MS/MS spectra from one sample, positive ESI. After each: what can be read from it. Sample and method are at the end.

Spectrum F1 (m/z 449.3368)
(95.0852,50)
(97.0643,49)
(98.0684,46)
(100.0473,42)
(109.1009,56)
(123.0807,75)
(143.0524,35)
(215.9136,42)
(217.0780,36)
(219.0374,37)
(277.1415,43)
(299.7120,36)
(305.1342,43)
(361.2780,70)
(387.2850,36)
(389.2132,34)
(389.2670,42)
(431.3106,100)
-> Ion formula probably C26H45N2O4+. A better scan would help confirm this. RT = 11.7 min

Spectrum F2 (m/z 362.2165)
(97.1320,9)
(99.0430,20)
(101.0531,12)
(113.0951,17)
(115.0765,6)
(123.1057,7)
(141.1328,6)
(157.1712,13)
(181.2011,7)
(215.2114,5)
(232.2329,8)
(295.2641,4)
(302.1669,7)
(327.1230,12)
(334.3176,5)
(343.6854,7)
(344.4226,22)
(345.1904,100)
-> C17H32NO7+; most likely C17H28O7 as [M+NH4]+. No structure assigned. A better scan would help confirm this. Confidence 0.73. RT = 11.7 min.
Assigned peaks: 99.0430: C5H7O2+ | 113.0951: C7H13O+ | 345.1904: C17H29O7+

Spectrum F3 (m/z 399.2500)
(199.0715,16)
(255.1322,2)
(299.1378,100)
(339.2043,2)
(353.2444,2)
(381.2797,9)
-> Ion formula C18H40O7P+; adduct and structure open. A better scan would help confirm this. Some main peaks are unassigned, so the spectrum may be mixed. RT = 11.8 min

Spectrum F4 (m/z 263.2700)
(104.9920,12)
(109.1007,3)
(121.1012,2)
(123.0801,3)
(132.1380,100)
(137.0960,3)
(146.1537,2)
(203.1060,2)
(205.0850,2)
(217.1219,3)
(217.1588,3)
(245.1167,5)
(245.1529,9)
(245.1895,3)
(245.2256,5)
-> Ion formula probably C14H35N2O2+. Confidence 0.74. RT = 11.9 min.
Assigned peaks: 132.1380: C7H18NO+

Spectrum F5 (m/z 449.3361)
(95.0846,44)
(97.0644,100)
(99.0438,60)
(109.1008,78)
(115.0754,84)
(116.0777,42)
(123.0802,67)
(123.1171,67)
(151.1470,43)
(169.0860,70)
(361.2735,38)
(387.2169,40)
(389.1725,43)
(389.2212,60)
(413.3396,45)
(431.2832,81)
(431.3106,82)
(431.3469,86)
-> Ion formula probably C26H45N2O4+. A better scan would help confirm this. RT = 12.0 min

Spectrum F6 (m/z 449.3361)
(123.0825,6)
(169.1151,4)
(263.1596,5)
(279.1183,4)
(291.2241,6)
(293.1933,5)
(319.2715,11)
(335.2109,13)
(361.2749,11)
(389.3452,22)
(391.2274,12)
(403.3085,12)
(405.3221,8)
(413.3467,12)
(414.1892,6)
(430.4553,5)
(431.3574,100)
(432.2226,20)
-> Ion formula probably C26H45N2O4+. A better scan would help confirm this. RT = 12.0 min

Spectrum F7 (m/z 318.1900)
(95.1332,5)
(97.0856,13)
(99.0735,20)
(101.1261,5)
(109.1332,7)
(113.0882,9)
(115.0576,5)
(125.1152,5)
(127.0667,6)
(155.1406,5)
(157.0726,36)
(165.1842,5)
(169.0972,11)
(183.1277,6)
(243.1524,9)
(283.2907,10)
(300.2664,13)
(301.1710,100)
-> Ion formula probably C15H28NO6+. A better scan would help confirm this. Some main peaks are unassigned, so the spectrum may be mixed. RT = 12.0 min

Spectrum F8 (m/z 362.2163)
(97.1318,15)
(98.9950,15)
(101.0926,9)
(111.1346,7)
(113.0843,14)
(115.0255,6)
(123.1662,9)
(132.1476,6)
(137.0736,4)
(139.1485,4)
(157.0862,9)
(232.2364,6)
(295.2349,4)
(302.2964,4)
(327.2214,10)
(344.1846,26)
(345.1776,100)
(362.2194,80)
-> Ranked ion formulas (unconfirmed): C17H32NO7+ (37% of fragment height). Fragments with one fitting formula: 157.0862 C8H13O3+. RT = 12.1 min

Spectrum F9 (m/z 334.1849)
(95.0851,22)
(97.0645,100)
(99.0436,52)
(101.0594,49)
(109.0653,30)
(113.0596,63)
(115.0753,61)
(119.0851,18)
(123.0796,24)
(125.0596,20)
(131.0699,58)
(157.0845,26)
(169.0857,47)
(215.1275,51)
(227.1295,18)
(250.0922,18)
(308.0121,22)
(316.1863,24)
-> Ion formula probably C15H28NO7+. This spectrum alone may not be enough to confirm it. Confidence 0.81. RT = 12.1 min.
Assigned peaks: 95.0851: C7H11+ | 97.0645: C6H9O+ | 99.0436: C5H7O2+ | 101.0594: C5H9O2+ | 109.0653: C7H9O+ | 113.0596: C6H9O2+ | 115.0753: C6H11O2+ | 119.0851: C9H11+ | 123.0796: C8H11O+ | 125.0596: C7H9O2+ | 131.0699: C6H11O3+ | 157.0845: C8H13O3+ | 169.0857: C9H13O3+ | 215.1275: C11H19O4+ | 250.0922: C9H16NO7+

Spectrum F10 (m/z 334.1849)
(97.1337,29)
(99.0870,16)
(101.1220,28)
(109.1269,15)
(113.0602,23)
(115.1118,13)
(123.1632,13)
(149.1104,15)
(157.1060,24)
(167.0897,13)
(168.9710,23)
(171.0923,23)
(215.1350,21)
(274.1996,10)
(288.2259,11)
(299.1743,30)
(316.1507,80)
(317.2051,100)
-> Fragments with one fitting formula: 115.1118 C7H15O+. RT = 12.1 min

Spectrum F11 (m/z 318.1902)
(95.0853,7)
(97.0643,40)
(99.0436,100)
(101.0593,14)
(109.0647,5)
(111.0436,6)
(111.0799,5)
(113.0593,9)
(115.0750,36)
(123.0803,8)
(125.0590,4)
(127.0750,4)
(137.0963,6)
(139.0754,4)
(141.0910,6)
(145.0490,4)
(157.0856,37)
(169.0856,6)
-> C15H28NO6+; most likely C15H24O6 as [M+NH4]+. No structure assigned. Confidence 0.87. RT = 12.1 min.
Assigned peaks: 95.0853: C7H11+ | 97.0643: C6H9O+ | 99.0436: C5H7O2+ | 101.0593: C5H9O2+ | 109.0647: C7H9O+ | 111.0436: C6H7O2+ | 111.0799: C7H11O+ | 113.0593: C6H9O2+ | 115.0750: C6H11O2+ | 123.0803: C8H11O+ | 125.0590: C7H9O2+ | 127.0750: C7H11O2+ | 137.0963: C9H13O+ | 141.0910: C8H13O2+ | 145.0490: C6H9O4+ | 157.0856: C8H13O3+ | 169.0856: C9H13O3+
Possible structures for C15H24O6 [M+NH4]+ (probability): CC=COC1C(C2COC(C)(C)O2)OC2OC(C)(C)OC21 (0.11) | something else (0.89)

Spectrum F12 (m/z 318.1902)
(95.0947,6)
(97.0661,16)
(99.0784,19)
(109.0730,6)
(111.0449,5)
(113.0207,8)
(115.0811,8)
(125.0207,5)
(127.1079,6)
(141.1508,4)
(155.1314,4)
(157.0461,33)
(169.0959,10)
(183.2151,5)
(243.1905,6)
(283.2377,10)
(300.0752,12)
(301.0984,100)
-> Ion formula C15H28NO6+; adduct and structure open. A better scan would help confirm this. Some main peaks are unassigned, so the spectrum may be mixed. RT = 12.1 min

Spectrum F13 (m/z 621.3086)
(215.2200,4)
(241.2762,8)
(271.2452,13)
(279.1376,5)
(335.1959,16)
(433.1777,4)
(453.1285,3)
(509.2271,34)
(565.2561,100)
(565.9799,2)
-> Ion formula C33H51O7P2+; adduct and structure open. A better scan would help confirm this. Some main peaks are unassigned, so the spectrum may be mixed. RT = 12.2 min

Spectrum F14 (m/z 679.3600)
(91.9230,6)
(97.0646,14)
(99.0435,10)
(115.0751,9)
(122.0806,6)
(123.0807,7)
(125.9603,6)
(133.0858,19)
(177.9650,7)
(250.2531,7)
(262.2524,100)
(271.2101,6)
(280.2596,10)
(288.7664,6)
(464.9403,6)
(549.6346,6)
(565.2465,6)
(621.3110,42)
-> Fragments with one fitting formula: 133.0858 C6H13O3+, 123.0807 C8H11O+, 122.0806 C4H12NO3+, 115.0751 C6H11O2+, 97.0646 C6H9O+. Commonly read as 133.0858 (polyethylene glycol unit), though other structures fit. RT = 12.2 min

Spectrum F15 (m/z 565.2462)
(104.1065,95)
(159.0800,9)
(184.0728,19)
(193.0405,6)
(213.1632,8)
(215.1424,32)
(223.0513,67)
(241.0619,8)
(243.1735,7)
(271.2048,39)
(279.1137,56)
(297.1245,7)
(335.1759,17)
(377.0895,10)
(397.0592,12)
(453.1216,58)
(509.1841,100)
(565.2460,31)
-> Ion formula probably C29H43O7P2+. Confidence 0.58. RT = 12.3 min.
Assigned peaks: 159.0800: C11H11O+ | 184.0728: C9H12O4+• | 213.1632: C16H21+ | 215.1424: C15H19O+ | 223.0513: C11H12O3P+ | 241.0619: C11H14O4P+ | 243.1735: C17H23O+ | 271.2048: C19H27O+ | 279.1137: C15H20O3P+ | 297.1245: C15H22O4P+ | 335.1759: C19H28O3P+ | 377.0895: C15H23O7P2+ | 397.0592: C17H19O7P2+ | 453.1216: C21H27O7P2+ | 509.1841: C25H35O7P2+ | 565.2460: precursor

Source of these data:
Species: Homo sapiens
Mass spectrometer: LTQ Velos ETD
Run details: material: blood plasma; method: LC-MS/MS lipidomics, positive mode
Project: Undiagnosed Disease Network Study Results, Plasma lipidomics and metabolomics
